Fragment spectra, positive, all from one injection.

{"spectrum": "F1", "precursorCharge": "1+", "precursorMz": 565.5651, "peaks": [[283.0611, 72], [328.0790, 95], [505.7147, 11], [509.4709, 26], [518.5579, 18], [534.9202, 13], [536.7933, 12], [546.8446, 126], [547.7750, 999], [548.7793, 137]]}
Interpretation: Likely inorganic or metal-containing ion. Estimated probability 0.80. Retention 60.9 min.

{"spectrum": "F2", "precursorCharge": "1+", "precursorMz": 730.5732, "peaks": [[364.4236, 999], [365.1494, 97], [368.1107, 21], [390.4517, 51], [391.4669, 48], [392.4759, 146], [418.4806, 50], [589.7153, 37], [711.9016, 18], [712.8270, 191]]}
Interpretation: Best ion formula, uncertain: C41H81NO7P+. A better scan would help confirm this. Some main peaks are unassigned, so the spectrum may be mixed. Retention 60.9 min.

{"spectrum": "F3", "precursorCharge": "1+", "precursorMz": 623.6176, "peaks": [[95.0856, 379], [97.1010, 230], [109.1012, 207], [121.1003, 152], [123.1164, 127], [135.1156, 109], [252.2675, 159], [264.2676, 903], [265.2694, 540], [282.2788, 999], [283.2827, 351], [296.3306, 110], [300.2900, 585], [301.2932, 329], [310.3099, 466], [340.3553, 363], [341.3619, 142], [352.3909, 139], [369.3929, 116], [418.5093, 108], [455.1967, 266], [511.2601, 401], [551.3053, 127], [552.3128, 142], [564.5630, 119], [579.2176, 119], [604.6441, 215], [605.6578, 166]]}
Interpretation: By mass alone: 123.1164 C9H15+, 109.1012 C8H13+, 97.1010 C7H13+, 95.0856 C7H11+. Retention 60.9 min.

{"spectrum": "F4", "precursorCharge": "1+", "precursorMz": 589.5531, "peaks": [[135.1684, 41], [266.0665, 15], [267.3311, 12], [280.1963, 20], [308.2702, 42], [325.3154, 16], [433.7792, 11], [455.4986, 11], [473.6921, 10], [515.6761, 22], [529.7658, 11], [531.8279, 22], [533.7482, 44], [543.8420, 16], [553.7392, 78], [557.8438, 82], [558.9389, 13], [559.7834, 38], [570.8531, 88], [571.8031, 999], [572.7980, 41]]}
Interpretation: Composition C39H73O3+; not identified further. A better scan would help confirm this. Some main peaks are unassigned, so the spectrum may be mixed. Retention 61.1 min.

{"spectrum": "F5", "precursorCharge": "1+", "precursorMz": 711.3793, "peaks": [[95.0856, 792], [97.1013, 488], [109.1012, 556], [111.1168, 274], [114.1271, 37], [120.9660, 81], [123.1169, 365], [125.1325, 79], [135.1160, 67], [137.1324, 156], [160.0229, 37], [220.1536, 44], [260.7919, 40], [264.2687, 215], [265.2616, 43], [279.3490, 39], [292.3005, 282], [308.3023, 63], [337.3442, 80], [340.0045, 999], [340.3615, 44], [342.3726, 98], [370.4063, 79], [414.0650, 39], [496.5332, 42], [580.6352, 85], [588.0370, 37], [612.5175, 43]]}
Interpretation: By mass alone: 137.1324 C10H17+, 135.1160 C10H15+, 125.1325 C9H17+, 123.1169 C9H15+, 111.1168 C8H15+, 109.1012 C8H13+, 97.1013 C7H13+, 95.0856 C7H11+. Retention 61.5 min.

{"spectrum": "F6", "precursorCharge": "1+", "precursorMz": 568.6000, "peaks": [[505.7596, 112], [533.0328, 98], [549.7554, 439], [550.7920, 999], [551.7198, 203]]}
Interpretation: Best ion formula, uncertain: C37H78NO2+. A better scan would help confirm this. Retention 61.5 min.

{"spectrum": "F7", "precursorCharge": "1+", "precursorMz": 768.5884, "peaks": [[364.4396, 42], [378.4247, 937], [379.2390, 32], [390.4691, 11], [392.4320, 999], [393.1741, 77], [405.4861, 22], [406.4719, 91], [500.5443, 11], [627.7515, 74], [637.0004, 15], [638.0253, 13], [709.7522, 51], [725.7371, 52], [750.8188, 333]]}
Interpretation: Best ion formula, uncertain: C44H83NO7P+. Some main peaks are unassigned, so the spectrum may be mixed. Retention 61.5 min.

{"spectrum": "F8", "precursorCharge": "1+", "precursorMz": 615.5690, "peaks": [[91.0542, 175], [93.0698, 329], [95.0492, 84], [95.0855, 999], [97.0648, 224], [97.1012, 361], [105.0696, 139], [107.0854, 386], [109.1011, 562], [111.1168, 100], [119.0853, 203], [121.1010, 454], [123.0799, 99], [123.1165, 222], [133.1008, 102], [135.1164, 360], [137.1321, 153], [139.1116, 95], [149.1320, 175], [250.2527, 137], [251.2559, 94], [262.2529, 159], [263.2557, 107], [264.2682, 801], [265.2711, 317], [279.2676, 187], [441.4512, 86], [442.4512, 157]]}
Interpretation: By mass alone: 149.1320 C11H17+, 137.1321 C10H17+, 135.1164 C10H15+, 133.1008 C10H13+, 123.1165 C9H15+, 121.1010 C9H13+, 119.0853 C9H11+, 111.1168 C8H15+, 109.1011 C8H13+, 107.0854 C8H11+, 105.0696 C8H9+, 97.1012 C7H13+, 95.0855 C7H11+, 93.0698 C7H9+, 91.0542 C7H7+. Candidate ion formulas, none certain: C36H75N2O5+, score 0.09. Retention 61.5 min.

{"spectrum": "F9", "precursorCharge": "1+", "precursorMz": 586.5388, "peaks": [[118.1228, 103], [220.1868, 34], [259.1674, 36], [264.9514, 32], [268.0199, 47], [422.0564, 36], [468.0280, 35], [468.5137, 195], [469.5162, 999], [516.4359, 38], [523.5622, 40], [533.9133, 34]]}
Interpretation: Best ion formula, uncertain: C35H72NO5+. A better scan would help confirm this. Retention 61.6 min.

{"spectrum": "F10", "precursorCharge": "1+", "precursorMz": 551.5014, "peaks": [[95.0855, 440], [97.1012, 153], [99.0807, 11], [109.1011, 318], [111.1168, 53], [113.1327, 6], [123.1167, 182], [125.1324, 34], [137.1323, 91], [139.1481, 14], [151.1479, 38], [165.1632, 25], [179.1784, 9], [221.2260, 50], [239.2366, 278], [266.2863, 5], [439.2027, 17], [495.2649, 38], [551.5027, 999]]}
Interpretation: Composition C35H67O4+; not identified further. Estimated probability 1.00. Retention 61.6 min.
Peak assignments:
95.0855: C7H11+
97.1012: C7H13+
109.1011: C8H13+
111.1168: C8H15+
123.1167: C9H15+
125.1324: C9H17+
137.1323: C10H17+
151.1479: C11H19+
165.1632: C12H21+
221.2260: C16H29+
239.2366: C16H31O+
551.5027: C35H67O4+ (precursor)

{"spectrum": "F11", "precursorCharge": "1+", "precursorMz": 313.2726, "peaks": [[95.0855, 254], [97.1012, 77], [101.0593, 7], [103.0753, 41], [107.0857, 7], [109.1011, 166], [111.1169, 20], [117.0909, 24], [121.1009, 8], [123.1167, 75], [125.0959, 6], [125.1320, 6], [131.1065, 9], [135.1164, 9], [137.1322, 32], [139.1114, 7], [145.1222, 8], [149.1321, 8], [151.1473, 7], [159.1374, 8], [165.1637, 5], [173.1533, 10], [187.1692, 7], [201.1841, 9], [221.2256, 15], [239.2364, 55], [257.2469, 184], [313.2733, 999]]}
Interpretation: Likely the lipid MG 16:0 (C19H38O4, [M+H-H2O]+). Estimated probability 0.74. Retention 61.6 min.
Peak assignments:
95.0855: C7H11+
97.1012: C7H13+
103.0753: C5H11O2+
109.1011: C8H13+
111.1169: C8H15+
117.0909: C6H13O2+
123.1167: C9H15+
137.1322: C10H17+
221.2256: C16H29+
239.2364: C16H31O+
257.2469: C16H33O2+
313.2733: C19H37O3+ (precursor)

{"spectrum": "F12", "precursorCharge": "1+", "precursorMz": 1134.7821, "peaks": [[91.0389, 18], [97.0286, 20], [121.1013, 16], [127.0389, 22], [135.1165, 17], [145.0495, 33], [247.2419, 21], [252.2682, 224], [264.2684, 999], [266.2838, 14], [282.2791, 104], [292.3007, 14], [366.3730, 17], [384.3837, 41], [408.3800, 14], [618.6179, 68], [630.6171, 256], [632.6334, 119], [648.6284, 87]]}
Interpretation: Tentatively iGb3Cer d18:1/24:1, CCCCCCCCC=CCCCCCCCCCCCCCC(=O)NC(COC1OC(CO)C(OC2OC(CO)C(O)C(OC3OC(CO)C(O)C(O)C3O)C2O)C(O)C1O)C(O)C=CCCCCCCCCCCCCC or a related isomer (C60H111NO18, [M+H]+). Estimated probability 0.53. Retention 61.6 min.
Peak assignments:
252.2682: C17H34N+
264.2684: C18H34N+
282.2791: C18H36NO+
384.3837: C24H50NO2+
630.6171: C42H80NO2+
632.6334: C42H82NO2+
648.6284: C42H82NO3+
Chance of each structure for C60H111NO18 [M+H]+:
CCCCCCCCC=CCCCCCCCCCCCCCC(=O)NC(COC1OC(CO)C(OC2OC(CO)C(OC3OC(CO)C(O)C(O)C3O)C(O)C2O)C(O)C1O)C(O)C=CCCCCCCCCCCCCC, p=0.30
iGb3Cer d18:1/24:1, CCCCCCCCC=CCCCCCCCCCCCCCC(=O)NC(COC1OC(CO)C(OC2OC(CO)C(O)C(OC3OC(CO)C(O)C(O)C3O)C2O)C(O)C1O)C(O)C=CCCCCCCCCCCCCC, p=0.22
none of these, p=0.48

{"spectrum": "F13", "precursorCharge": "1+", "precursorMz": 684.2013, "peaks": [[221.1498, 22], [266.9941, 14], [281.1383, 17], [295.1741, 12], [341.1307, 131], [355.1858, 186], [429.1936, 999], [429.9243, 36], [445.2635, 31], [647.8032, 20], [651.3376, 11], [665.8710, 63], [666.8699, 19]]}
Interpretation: Likely siloxane background ion. A better scan would help confirm this. Estimated probability 0.93. Retention 61.7 min.

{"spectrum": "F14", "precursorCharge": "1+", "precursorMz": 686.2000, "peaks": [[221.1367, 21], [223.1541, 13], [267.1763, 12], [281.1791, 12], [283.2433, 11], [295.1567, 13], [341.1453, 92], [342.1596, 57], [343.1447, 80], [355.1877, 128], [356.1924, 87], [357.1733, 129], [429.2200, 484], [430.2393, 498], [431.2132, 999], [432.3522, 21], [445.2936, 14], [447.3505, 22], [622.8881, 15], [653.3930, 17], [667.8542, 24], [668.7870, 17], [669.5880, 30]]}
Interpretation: Likely siloxane background ion. A better scan would help confirm this. Estimated probability 0.93. Retention 61.7 min.

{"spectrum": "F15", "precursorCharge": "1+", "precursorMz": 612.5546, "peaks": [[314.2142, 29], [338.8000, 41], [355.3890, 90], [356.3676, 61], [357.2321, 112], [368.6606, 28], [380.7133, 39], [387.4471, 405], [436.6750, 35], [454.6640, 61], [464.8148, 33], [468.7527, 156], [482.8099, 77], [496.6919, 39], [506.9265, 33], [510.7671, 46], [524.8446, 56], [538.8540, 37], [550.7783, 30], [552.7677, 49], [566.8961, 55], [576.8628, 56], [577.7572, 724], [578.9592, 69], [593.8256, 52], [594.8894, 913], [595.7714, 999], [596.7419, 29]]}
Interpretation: Best ion formula, uncertain: C37H74NO5+. Some main peaks are unassigned, so the spectrum may be mixed. Retention 61.7 min.

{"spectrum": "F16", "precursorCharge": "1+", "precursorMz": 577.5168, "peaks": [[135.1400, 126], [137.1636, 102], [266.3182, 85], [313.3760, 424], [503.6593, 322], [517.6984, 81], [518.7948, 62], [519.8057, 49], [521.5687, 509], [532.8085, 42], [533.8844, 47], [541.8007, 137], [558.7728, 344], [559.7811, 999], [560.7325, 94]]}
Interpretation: Composition C37H69O4+; not identified further. A better scan would help confirm this. Retention 61.8 min.

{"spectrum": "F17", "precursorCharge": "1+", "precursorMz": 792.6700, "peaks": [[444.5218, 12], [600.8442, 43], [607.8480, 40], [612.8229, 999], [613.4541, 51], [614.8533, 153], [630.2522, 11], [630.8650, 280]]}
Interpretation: Composition C48H90NO7+; not identified further. A better scan would help confirm this. Some main peaks are unassigned, so the spectrum may be mixed. Retention 61.9 min.

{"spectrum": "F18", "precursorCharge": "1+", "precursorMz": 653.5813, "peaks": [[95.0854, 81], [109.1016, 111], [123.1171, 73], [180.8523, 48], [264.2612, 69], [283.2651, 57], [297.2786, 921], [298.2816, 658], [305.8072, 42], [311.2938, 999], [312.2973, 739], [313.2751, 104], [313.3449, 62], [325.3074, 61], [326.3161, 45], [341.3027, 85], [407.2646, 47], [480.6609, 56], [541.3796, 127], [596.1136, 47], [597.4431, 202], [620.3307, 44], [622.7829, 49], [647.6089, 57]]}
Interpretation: By mass alone: 123.1171 C9H15+, 109.1016 C8H13+, 95.0854 C7H11+. Retention 61.9 min.

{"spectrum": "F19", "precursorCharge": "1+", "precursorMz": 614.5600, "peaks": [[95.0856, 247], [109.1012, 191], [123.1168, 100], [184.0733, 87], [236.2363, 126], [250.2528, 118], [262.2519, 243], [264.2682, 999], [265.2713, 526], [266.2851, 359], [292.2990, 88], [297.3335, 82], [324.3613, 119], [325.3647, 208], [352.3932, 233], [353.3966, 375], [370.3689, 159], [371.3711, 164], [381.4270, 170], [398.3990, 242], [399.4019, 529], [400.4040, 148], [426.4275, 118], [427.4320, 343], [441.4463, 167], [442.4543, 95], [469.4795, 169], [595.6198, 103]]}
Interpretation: By mass alone: 123.1168 C9H15+, 109.1012 C8H13+, 95.0856 C7H11+. Retention 61.9 min.

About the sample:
Sample origin: Homo sapiens
Instrument: LTQ Orbitrap Velos
Preparation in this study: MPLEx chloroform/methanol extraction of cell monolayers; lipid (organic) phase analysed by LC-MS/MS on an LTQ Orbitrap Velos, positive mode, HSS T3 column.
Time: 48 h
Method: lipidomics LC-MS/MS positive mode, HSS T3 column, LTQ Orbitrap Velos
Material: primary human airway epithelial cells
Treatment: mock infection
Project: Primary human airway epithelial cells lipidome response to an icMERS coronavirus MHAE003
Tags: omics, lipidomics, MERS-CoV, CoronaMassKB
